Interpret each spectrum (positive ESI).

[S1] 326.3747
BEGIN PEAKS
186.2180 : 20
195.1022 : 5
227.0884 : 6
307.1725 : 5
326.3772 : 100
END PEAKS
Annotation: The ion is C22H48N+. This scan alone may not settle the call. Observed at 10.7 min.

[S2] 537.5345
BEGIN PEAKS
97.0656 : 3
177.0910 : 2
254.2484 : 7 <C16H32NO+>
269.1379 : 2
281.2927 : 17 <C18H37N2+>
282.2777 : 100 <C18H36NO+>
283.2807 : 23
284.2839 : 3
285.3252 : 2
299.3028 : 22 <C18H39N2O+>
300.3043 : 10
308.1092 : 2
477.3043 : 2
537.5356 : 5 <precursor>
END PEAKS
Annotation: [M+H]+ of C34H68N2O2; a weak lead is N-[2-(hexadecanoylamino)ethyl]hexadecanamide, CCCCCCCCCCCCCCCC(=O)NCCNC(=O)CCCCCCCCCCCCCCC or something close to it. Observed at 10.7 min.
Structure candidates for C34H68N2O2 [M+H]+, most likely first: N-[2-(hexadecanoylamino)ethyl]hexadecanamide, CCCCCCCCCCCCCCCC(=O)NCCNC(=O)CCCCCCCCCCCCCCC (0.67); other (0.33)

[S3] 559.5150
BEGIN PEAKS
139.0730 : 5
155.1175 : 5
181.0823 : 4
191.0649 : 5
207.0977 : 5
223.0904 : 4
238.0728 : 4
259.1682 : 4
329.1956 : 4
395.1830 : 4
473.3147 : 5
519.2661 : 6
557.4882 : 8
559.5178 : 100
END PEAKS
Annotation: The ion is C34H68N2NaO2+. This ion alone may not settle the call. Observed at 10.8 min.

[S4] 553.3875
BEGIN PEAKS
263.1964 : 6 <C15H28NaO2+>
264.2009 : 2
312.1773 : 2
313.1789 : 100 <C15H30NaO3S+>
314.1818 : 18
315.1781 : 7
551.6347 : 4
553.3897 : 57 <precursor>
END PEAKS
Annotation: Ion C30H58NaO5S+, likely [M+Na]+ of C30H58O5S; structure open. Observed at 10.7 min.
Structure candidates for C30H58O5S [M+Na]+, most likely first: Didodecyl 3,3'-sulphinylbispropionate, CCCCCCCCCCCCOC(=O)CC[S+]([O-])CCC(=O)OCCCCCCCCCCCC (0.37); other (0.63)

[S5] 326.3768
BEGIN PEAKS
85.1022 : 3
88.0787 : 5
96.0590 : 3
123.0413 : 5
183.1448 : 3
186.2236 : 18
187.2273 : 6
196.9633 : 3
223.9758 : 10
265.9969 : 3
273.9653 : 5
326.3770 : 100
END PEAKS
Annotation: Ion formula probably C22H48N+. Observed at 10.7 min.

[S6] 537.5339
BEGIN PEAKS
254.2527 : 3
281.2946 : 19 <C18H37N2+>
282.2777 : 100 <C18H36NO+>
283.2820 : 22
284.2858 : 2
299.3047 : 36 <C18H39N2O+>
300.3079 : 6
307.1140 : 3
310.3111 : 2
327.3421 : 3
363.1716 : 3
364.1719 : 3
497.2781 : 5
537.5363 : 5 <precursor>
END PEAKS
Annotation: [M+H]+ of C34H68N2O2; a weak lead is N-[2-(hexadecanoylamino)ethyl]hexadecanamide, CCCCCCCCCCCCCCCC(=O)NCCNC(=O)CCCCCCCCCCCCCCC or something close to it. Likely class: Fatty Acyls. This scan alone may not settle the call. Observed at 10.7 min.
Structure candidates for C34H68N2O2 [M+H]+, most likely first: N-[2-(hexadecanoylamino)ethyl]hexadecanamide, CCCCCCCCCCCCCCCC(=O)NCCNC(=O)CCCCCCCCCCCCCCC (0.60); other (0.40)

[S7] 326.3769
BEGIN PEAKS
130.0726 : 3
152.0891 : 3
161.0992 : 3
186.2219 : 28 <C12H28N+ loss of C10H20>
223.9727 : 4
273.9721 : 3
326.3766 : 100 <precursor>
END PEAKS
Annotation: [M]+ of C22H48N; a weak lead is Didecyl-dimethylammonium, CCCCCCCCCC[N+](C)(C)CCCCCCCCCC or something close to it. Observed at 10.7 min.
Structure candidates for C22H48N [M]+, most likely first: Didecyl-dimethylammonium, CCCCCCCCCC[N+](C)(C)CCCCCCCCCC (0.62); other (0.38)

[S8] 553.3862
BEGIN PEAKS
263.1971 : 9 <C15H28NaO2+>
312.1722 : 2
313.1788 : 100 <C15H30NaO3S+>
314.1819 : 24
315.1767 : 5
551.6323 : 3
553.3881 : 60 <precursor>
END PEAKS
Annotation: Ion C30H58NaO5S+, likely [M+Na]+ of C30H58O5S; structure open. Observed at 10.7 min.
Structure candidates for C30H58O5S [M+Na]+, most likely first: Didodecyl 3,3'-sulphinylbispropionate, CCCCCCCCCCCCOC(=O)CC[S+]([O-])CCC(=O)OCCCCCCCCCCCC (0.37); other (0.63)

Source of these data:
Acquired on: impact
Medium: Cordwell artificial sputum medium
Time: 72 h
Setting: static 24-well plate, 37 C
Run type: medium control
Dataset: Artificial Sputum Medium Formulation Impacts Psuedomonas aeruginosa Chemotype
